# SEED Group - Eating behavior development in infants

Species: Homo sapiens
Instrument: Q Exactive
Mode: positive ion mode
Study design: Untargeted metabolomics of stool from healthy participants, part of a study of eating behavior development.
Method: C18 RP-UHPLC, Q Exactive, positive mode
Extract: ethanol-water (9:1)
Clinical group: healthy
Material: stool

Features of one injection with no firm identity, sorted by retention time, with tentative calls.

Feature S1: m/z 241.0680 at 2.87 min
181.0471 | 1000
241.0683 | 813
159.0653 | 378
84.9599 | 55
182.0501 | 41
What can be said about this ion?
[M+Na]+ of C9H14O6, probably triacetin, CC(=O)OCC(COC(C)=O)OC(C)=O. Likely class: Glycerolipids. (p = 0.89).
Annotated peaks: 241.0683 = C9H14NaO6+ precursor; 181.0471 = C7H10NaO4+ (loss of C2H4O2); 159.0653 = C7H11O4+ (loss of C2H3NaO2)
Ranked candidates for C9H14O6 [M+Na]+: triacetin, CC(=O)OCC(COC(C)=O)OC(C)=O 0.89; none of these 0.11

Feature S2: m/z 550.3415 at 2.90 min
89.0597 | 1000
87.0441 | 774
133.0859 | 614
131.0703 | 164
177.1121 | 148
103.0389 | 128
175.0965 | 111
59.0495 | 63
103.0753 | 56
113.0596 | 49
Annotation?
Likely formula C23H48O13 ([M+NH4]+, ion C23H52NO13+). (p = 0.88).
Annotated peaks: 177.1121 = C8H17O4+; 175.0965 = C8H15O4+; 131.0703 = C6H11O3+; 113.0596 = C6H9O2+; 103.0753 = C5H11O2+; 103.0389 = C4H7O3+; 89.0597 = C4H9O2+; 87.0441 = C4H7O2+; 59.0495 = C3H7O+

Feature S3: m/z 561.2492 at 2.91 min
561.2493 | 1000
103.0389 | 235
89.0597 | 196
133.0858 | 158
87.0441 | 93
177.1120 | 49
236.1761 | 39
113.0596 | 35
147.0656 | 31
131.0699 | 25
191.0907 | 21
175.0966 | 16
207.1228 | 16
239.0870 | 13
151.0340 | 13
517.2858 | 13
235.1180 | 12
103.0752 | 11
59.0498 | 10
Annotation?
Ranked ion formulas (unconfirmed): C21H41N2O15+ (score 0.39, explains 84%). Fragments with one fitting formula: 147.0656 C6H11O4+, 131.0699 C6H11O3+, 113.0596 C6H9O2+, 103.0389 C4H7O3+, 89.0597 C4H9O2+, 87.0441 C4H7O2+. Possible markers: 89.0597 (polyethylene glycol unit).

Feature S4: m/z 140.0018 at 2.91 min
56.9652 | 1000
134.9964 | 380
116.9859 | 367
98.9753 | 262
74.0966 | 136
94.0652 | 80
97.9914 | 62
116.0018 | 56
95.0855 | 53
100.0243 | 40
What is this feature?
Best ion formula, uncertain: C2H6NO4S+. This spectrum alone may not be enough to confirm it. Some main peaks are unassigned, so the spectrum may be mixed.

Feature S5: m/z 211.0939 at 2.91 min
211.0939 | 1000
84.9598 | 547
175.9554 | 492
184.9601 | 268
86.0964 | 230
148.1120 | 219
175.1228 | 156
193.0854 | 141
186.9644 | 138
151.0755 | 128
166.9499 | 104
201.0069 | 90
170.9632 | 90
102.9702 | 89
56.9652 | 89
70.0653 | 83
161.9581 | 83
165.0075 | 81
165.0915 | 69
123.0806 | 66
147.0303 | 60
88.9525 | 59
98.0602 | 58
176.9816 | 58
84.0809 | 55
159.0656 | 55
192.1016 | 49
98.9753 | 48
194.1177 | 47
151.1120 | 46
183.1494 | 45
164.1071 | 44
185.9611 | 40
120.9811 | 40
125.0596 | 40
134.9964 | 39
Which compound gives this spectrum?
Fragments with one fitting formula: 159.0656 C7H11O4+, 70.0653 C4H8N+. Possible markers: 70.0653 (proline immonium).

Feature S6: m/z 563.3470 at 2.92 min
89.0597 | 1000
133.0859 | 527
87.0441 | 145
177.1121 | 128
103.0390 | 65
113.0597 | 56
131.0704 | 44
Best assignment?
Best ion formula, uncertain: C24H52NO13+. What was isolated is the M+1 isotope of that ion. (p = 0.50)

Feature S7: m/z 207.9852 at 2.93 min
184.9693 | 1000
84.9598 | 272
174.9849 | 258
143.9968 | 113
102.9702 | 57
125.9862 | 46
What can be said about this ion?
Likely inorganic or metal-containing ion. (p = 0.80)

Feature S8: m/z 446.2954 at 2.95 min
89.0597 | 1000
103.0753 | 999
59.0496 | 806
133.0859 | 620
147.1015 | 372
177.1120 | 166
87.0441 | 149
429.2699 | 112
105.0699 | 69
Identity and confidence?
[M+NH4]+ of C19H40O10, probably nonaethylene glycol monomethyl ether, COCCOCCOCCOCCOCCOCCOCCOCCOCCO. Likely class: Organooxygen compounds. (p = 0.74).
Annotated peaks: 429.2699 = C19H41O10+ (loss of NH3); 177.1120 = C8H17O4+; 147.1015 = C7H15O3+ (piece *CCOCCOCCOC); 105.0699 = C8H9+; 103.0753 = C5H11O2+ (piece *CCOCCOC); 89.0597 = C4H9O2+; 87.0441 = C4H7O2+; 59.0496 = C3H7O+
Ranked candidates for C19H40O10 [M+NH4]+: nonaethylene glycol monomethyl ether, COCCOCCOCCOCCOCCOCCOCCOCCOCCO 0.74; none of these 0.26

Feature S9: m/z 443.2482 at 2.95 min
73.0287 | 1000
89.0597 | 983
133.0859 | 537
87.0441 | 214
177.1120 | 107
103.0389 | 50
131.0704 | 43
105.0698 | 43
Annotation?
Likely formula C19H38O11 ([M+H]+, ion C19H39O11+). (p = 0.76).
Annotated peaks: 177.1120 = C8H17O4+; 131.0704 = C6H11O3+; 105.0698 = C8H9+; 103.0389 = C4H7O3+; 89.0597 = C4H9O2+; 87.0441 = C4H7O2+; 73.0287 = C3H5O2+
Ranked candidates for C19H38O11 [M+H]+: O=COCCOCCOCCOCCOCCOCCOCCOCCOCCO (in silico) 0.17; O=C(O)CCOCCOCCOCCOCCOCCOCCOCCOCCO 0.05; none of these 0.78

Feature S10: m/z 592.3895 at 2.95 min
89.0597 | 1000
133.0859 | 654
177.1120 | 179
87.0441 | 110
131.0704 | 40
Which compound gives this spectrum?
Likely formula C26H54O13 ([M+NH4]+, ion C26H58NO13+). Likely class: Organooxygen compounds. (p = 0.77).
Annotated peaks: 177.1120 = C8H17O4+; 131.0704 = C6H11O3+; 89.0597 = C4H9O2+; 87.0441 = C4H7O2+
Ranked candidates for C26H54O13 [M+NH4]+: CCOCCOCCOCCOCCOCCOCCOCCOCCOCCOCCOCCOCCO 0.43; OCCOCCOCCOCCOCCOCCCCOCCOCCOCCOCCOCCOCCO 0.05; none of these 0.52

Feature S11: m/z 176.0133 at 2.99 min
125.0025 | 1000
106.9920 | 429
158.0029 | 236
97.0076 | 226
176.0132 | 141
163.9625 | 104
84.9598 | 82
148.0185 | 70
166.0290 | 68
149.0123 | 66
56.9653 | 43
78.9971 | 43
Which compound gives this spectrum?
Reads as calcium adduct ion (CaC6H6N3O+). (p = 0.83)

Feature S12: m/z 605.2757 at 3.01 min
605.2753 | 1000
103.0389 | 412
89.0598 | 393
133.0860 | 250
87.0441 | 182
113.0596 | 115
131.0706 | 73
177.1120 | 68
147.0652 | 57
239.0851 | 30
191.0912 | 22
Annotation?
Ranked ion formulas (unconfirmed): C23H45N2O16+ (score 0.39, explains 93%); C35H41O9+ (score 0.19, explains 91%). Fragments with one fitting formula: 147.0652 C6H11O4+, 131.0706 C6H11O3+, 113.0596 C6H9O2+, 103.0389 C4H7O3+, 89.0598 C4H9O2+, 87.0441 C4H7O2+. Possible markers: 89.0598 (polyethylene glycol unit).

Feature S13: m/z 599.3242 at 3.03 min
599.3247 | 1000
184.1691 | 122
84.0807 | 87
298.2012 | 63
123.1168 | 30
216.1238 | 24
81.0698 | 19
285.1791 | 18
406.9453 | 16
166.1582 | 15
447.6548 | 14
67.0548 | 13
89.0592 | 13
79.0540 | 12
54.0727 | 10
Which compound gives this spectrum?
Fragments with one fitting formula: 123.1168 C9H15+, 89.0592 C4H9O2+, 84.0807 C5H10N+, 81.0698 C6H9+, 79.0540 C6H7+, 67.0548 C5H7+. Possible markers: 84.0807 (lysine or pipecolate immonium).

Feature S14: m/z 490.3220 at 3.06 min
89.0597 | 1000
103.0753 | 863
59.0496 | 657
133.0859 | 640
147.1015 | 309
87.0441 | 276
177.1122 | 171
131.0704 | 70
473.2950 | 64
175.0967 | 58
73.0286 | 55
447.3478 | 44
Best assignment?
[M+NH4]+ of C21H44O11, probably COCCOCCOCCOCCOCCOCCOCCOCCOCCOCCO. Likely class: Organooxygen compounds. (p = 0.74).
Annotated peaks: 473.2950 = C21H45O11+ (loss of NH3); 177.1122 = C8H17O4+; 175.0967 = C8H15O4+; 147.1015 = C7H15O3+ (piece *CCOCCOCCOC); 131.0704 = C6H11O3+; 103.0753 = C5H11O2+ (piece *CCOCCOC); 89.0597 = C4H9O2+; 87.0441 = C4H7O2+; 73.0286 = C3H5O2+; 59.0496 = C3H7O+
Ranked candidates for C21H44O11 [M+NH4]+: COCCOCCOCCOCCOCCOCCOCCOCCOCCOCCO 0.74; none of these 0.26

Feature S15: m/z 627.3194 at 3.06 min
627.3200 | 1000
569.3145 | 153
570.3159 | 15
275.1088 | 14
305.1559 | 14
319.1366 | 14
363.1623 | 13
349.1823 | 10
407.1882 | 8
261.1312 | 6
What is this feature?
Best ion formula, uncertain: C26H52NaO15+. This scan alone may not settle the call. (p = 0.70).
Annotated peaks: 627.3200 = C26H52NaO15+ precursor; 569.3145 = C24H50NaO13+ (loss of C2H2O2); 407.1882 = C16H32NaO10+; 363.1623 = C14H28NaO9+; 349.1823 = C14H30NaO8+; 319.1366 = C12H24NaO8+; 261.1312 = C10H22NaO6+

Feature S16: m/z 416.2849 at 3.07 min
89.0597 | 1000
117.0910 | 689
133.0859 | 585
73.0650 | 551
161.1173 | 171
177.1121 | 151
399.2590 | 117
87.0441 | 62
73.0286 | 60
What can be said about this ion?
[M+NH4]+ of C18H38O9, probably 3,6,9,12,15,18,21,24-octaoxahexacosan-1-ol, CCOCCOCCOCCOCCOCCOCCOCCOCCO. Likely class: Organooxygen compounds. (p = 0.74).
Annotated peaks: 399.2590 = C18H39O9+ (loss of NH3); 177.1121 = C8H17O4+; 161.1173 = C8H17O3+ (piece *CCOCCOCCOCC); 117.0910 = C6H13O2+ (piece *CCOCCOCC); 89.0597 = C4H9O2+; 87.0441 = C4H7O2+; 73.0650 = C4H9O+ (piece *CCOCC); 73.0286 = C3H5O2+
Ranked candidates for C18H38O9 [M+NH4]+: 3,6,9,12,15,18,21,24-octaoxahexacosan-1-ol, CCOCCOCCOCCOCCOCCOCCOCCOCCO 0.74; none of these 0.26
